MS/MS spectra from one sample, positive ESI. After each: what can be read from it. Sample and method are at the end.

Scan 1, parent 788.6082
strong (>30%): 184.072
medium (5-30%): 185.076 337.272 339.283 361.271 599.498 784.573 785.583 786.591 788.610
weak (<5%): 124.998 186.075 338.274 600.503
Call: Tentative composition C44H87NO8P+. RT = 735 s.
Peaks: 788.610 C44H87NO8P+ (precursor); 361.271 C23H37O3+; 337.272 C21H37O3+

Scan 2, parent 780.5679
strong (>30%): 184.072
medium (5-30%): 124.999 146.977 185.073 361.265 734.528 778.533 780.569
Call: Tentatively the lipid SM 38:7;O3 (C43H75N2O7P, [M+NH4]+). This scan alone may not settle the call. RT = 737 s.
Peaks: 780.569 C43H79N3O7P+ (precursor); 734.528 C41H73N3O6P+

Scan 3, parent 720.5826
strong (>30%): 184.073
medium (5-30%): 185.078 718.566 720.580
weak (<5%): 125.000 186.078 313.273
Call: Probably PC O-32:0, C40H82NO7P, as [M+H]+. This scan alone may not settle the call. RT = 739 s

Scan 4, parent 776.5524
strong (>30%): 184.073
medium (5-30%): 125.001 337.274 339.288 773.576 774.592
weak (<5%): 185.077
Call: Tentative composition C41H79NO10P+. RT = 741 s.
Peaks: 339.288 C21H39O3+; 337.274 C21H37O3+

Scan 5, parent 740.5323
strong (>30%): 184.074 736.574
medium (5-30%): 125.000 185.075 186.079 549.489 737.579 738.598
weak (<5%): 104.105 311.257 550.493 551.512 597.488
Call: Tentative composition C41H75NO8P+. This scan alone may not settle the call. RT = 744 s.
Peaks: 549.489 C35H65O4+

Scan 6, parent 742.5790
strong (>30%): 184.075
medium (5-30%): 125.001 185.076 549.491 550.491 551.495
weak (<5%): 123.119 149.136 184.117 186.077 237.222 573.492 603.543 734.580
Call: Tentative composition C40H82NNaO7P+. This ion alone may not settle the call. RT = 751 s.
Peaks: 550.491 C31H69NO4P+

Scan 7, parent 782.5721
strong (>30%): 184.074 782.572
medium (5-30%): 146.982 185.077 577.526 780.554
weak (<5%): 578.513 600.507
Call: Tentative composition C44H81NO8P+. RT = 757 s.
Peaks: 782.572 C44H81NO8P+ (precursor); 577.526 C37H69O4+

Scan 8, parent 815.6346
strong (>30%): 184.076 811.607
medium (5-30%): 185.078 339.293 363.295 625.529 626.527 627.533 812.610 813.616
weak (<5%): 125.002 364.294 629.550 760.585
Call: Tentative composition C45H88N2O8P+. RT = 757 s.
Peaks: 760.585 C42H83NO8P+; 626.527 C37H73NO4P+

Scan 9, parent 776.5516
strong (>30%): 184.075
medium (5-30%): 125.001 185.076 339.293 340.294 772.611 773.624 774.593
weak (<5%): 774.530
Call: Tentative composition C41H79NO10P+. This scan alone may not settle the call. RT = 773 s

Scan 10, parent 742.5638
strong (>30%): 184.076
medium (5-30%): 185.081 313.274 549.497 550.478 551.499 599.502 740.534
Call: Tentative composition C40H82NNaO7P+. This ion alone may not settle the call. RT = 775 s.
Peaks: 313.274 C19H37O3+

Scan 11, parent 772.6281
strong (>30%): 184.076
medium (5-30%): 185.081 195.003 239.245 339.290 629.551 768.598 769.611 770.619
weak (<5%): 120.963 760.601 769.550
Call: Ion C44H87NO7P+, likely [M+H]+ of C44H86NO7P; structure open. This scan alone may not settle the call. RT = 776 s.
Peaks: 629.551 C41H73O4+; 339.290 C21H39O3+

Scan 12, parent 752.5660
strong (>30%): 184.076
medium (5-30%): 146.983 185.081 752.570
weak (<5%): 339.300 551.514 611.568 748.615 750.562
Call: Tentative composition C43H79NO7P+. This scan alone may not settle the call. RT = 776 s.
Peaks: 146.983 C4H4O4P+

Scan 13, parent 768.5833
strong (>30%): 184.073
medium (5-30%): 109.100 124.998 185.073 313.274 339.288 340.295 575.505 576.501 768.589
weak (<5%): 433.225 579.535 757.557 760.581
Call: Tentative composition C44H83NO7P+. This scan alone may not settle the call. RT = 791 s.
Peaks: 768.589 C44H83NO7P+ (precursor); 579.535 C37H71O4+; 576.501 C36H66NO4+; 575.505 C37H67O4+; 339.288 C21H39O3+; 313.274 C19H37O3+; 109.100 C8H13+

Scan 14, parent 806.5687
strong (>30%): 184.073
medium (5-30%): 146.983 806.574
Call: The ion is C46H81NO8P+. This scan alone may not settle the call. RT = 791 s.
Peaks: 806.574 C46H81NO8P+ (precursor); 146.983 C4H4O4P+

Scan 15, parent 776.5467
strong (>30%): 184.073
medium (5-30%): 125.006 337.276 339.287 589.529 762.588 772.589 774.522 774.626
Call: Ion C41H79NO10P+, likely [M+H]+ of C41H78NO10P; structure open. RT = 797 s.
Peaks: 339.287 C21H39O3+; 337.276 C21H37O3+

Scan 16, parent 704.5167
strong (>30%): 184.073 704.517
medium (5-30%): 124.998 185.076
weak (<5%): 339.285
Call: Ion C38H75NO8P+, likely [M+H]+ of C38H74NO8P; structure open. RT = 802 s

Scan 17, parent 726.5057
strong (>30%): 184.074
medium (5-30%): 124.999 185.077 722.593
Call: Tentative composition C38H74NNaO8P+. This ion alone may not settle the call. RT = 805 s

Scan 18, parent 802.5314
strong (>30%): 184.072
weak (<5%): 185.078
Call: Probably PC 38:8, C46H76NO8P, as [M+H]+. This scan alone may not settle the call. RT = 826 s

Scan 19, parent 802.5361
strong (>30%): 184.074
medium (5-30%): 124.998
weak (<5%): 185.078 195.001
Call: Probably PC 38:8, C46H76NO8P, as [M+H]+. This scan alone may not settle the call. RT = 829 s

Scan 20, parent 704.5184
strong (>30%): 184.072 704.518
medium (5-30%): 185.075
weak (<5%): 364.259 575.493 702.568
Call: Ion C38H75NO8P+, likely [M+H]+ of C38H74NO8P; structure open. RT = 833 s.
Peaks: 704.518 C38H75NO8P+ (precursor); 364.259 C18H39NO4P+

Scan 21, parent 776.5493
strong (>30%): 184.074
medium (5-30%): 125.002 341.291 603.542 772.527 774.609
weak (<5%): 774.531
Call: Tentative composition C41H79NO10P+. RT = 838 s

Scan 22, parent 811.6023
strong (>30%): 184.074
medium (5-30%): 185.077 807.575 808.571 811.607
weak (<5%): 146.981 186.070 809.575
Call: Probably PC 38:4, C46H84NO8P, as [M+H]+. The selected precursor is its M+1 isotope peak. RT = 839 s

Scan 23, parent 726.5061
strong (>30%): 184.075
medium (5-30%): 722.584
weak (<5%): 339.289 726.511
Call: Probably PC 32:4, C40H72NO8P, as [M+H]+. RT = 845 s.
Peaks: 726.511 C40H73NO8P+ (precursor); 339.289 C21H39O3+

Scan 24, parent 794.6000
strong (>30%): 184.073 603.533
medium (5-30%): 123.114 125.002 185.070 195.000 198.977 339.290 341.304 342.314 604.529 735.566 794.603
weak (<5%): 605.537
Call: Tentative composition C42H85NO10P+. RT = 851 s.
Peaks: 341.304 C21H41O3+; 339.290 C21H39O3+

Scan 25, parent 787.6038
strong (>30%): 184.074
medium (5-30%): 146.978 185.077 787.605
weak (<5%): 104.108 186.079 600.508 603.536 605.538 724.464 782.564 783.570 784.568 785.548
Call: Tentative composition C44H85NO8P+. The selected precursor is its M+1 isotope peak. RT = 857 s

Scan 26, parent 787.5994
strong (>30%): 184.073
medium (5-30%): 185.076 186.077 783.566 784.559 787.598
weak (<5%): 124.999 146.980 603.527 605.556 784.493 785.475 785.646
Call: Tentative composition C44H85NO8P+. The selected precursor is its M+1 isotope peak. RT = 923 s

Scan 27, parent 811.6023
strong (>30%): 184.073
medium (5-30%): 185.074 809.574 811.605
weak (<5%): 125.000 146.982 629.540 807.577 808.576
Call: Probably PC 38:4, C46H84NO8P, as [M+H]+. The selected precursor is its M+1 isotope peak. RT = 934 s

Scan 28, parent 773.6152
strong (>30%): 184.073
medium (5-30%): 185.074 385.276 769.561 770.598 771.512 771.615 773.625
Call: Probably SM 38:2;O3, C43H85N2O7P, as [M+H]+. RT = 950 s

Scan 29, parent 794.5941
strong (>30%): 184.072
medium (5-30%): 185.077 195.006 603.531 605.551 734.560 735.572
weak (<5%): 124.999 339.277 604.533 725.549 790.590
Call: Tentative composition C42H85NO10P+. RT = 951 s.
Peaks: 605.551 C39H73O4+

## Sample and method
Sample origin: Homo sapiens
Acquired on: maXis
Sample metadata: extract: ethyl acetate:methanol:water 2:2:1; material: lung tissue; clinical group: cystic fibrosis
Dataset: Cystic Fibrosis Human lung tissue
